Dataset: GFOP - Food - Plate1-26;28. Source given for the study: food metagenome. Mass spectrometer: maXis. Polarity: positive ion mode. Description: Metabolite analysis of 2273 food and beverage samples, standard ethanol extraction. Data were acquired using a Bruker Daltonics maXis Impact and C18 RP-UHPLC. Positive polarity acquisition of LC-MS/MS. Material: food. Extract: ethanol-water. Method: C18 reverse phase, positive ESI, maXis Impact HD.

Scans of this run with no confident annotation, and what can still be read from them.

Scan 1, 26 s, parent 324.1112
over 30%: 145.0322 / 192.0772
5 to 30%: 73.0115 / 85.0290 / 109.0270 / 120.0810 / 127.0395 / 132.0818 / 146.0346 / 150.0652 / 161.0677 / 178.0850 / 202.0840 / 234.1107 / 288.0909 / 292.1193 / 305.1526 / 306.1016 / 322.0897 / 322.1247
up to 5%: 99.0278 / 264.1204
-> Composition C12H22NO7S+; not identified further. Likely class: Carboxylic acids and derivatives. A better scan would help confirm this. (p = 0.97).
Peak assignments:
m/z 306.1016 C12H20NO6S+
m/z 288.0909 C12H18NO5S+
m/z 192.0772 C11H12O3+•
m/z 145.0322 C6H9O2S+
m/z 127.0395 C6H7O3+
m/z 120.0810 C8H10N+
m/z 85.0290 C4H5O2+
m/z 73.0115 C3H5S+

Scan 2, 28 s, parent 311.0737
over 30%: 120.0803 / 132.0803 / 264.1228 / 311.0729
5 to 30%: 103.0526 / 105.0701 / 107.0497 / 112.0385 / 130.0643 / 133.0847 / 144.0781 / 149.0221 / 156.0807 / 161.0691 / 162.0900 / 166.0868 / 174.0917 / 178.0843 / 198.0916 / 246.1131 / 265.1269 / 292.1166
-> Small ions: 132.0803 C9H10N+, 120.0803 C8H10N+, 107.0497 C7H7O+, 105.0701 C8H9+. Often a marker: 120.0803 (phenylalanine immonium); isomers are possible. No formula scored well. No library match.

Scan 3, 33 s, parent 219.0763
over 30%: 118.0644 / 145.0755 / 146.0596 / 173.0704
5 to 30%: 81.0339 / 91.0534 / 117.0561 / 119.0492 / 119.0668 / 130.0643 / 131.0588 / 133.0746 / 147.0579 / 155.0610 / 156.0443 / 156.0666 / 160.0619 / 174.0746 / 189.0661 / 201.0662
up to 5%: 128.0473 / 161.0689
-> Best ion formula, uncertain: C11H11N2O3+. Another ion of the same compound would help confirm this. (p = 0.72).
Peak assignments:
m/z 201.0662 C11H9N2O2+
m/z 189.0661 C10H9N2O2+
m/z 173.0704 C10H9N2O+
m/z 156.0443 C10H6NO+
m/z 155.0610 C10H7N2+
m/z 146.0596 C9H8NO+
m/z 145.0755 C9H9N2+
m/z 130.0643 C9H8N+
m/z 119.0492 C8H7O+
m/z 118.0644 C8H8N+
m/z 91.0534 C7H7+
m/z 81.0339 C5H5O+

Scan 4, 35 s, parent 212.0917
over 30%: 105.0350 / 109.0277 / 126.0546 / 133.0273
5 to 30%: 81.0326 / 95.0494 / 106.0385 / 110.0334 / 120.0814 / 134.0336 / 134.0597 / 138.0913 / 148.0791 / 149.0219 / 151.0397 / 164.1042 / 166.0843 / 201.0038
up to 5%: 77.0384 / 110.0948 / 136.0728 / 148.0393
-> Best ion formula, uncertain: C10H14NO4+. A better scan would help confirm this. (p = 0.74).
Peak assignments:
m/z 151.0397 C8H7O3+
m/z 148.0393 C8H6NO2+
m/z 138.0913 C8H12NO+
m/z 134.0597 C8H8NO+
m/z 126.0546 C6H8NO2+
m/z 120.0814 C8H10N+
m/z 109.0277 C6H5O2+
m/z 95.0494 C6H7O+
m/z 81.0326 C5H5O+
m/z 77.0384 C6H5+

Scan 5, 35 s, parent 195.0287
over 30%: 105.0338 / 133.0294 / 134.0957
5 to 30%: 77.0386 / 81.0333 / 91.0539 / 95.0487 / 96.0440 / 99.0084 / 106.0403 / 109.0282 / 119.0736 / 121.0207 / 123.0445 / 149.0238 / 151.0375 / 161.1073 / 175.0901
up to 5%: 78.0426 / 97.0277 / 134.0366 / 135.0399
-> Mass differences fit CH2O2 to 149.0238. Small ions: 123.0445 C7H7O2+, 109.0282 C6H5O2+, 91.0539 C7H7+, 81.0333 C5H5O+, 77.0386 C6H5+. No formula scored well. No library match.

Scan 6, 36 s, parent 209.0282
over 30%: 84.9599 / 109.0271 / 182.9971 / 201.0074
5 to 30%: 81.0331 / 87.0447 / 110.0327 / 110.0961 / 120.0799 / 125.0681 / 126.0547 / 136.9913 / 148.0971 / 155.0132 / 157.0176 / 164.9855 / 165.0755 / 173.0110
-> No formula scored well. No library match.

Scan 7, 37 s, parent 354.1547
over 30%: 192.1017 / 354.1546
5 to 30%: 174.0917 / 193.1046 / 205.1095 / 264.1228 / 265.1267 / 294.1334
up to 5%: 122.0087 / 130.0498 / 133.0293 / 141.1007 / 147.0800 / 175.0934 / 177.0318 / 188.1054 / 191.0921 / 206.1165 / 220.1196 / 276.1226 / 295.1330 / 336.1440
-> Ion C17H24NO7+, likely [M+H]+ of C17H23NO7; structure open. (p = 0.71).
Peak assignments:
m/z 354.1546 precursor
m/z 294.1334 C15H20NO5+
m/z 264.1228 C14H18NO4+
m/z 205.1095 C12H15NO2+•
m/z 192.1017 C11H14NO2+
m/z 174.0917 C11H12NO+
m/z 147.0800 C10H11O+
m/z 130.0498 C5H8NO3+

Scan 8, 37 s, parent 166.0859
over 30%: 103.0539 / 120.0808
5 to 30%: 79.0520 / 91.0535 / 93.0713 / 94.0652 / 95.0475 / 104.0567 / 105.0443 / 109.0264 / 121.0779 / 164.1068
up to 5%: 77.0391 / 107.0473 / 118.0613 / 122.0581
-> Best ion formula, uncertain: C9H12NO2+. A better scan would help confirm this. (p = 0.76).
Structure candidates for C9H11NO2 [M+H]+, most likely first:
Phenylalanine, NC(Cc1ccccc1)C(=O)O, p=20%
not listed, p=80%
Peak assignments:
m/z 120.0808 C8H10N+
m/z 103.0539 C8H7+
m/z 94.0652 C6H8N+
m/z 91.0535 C7H7+
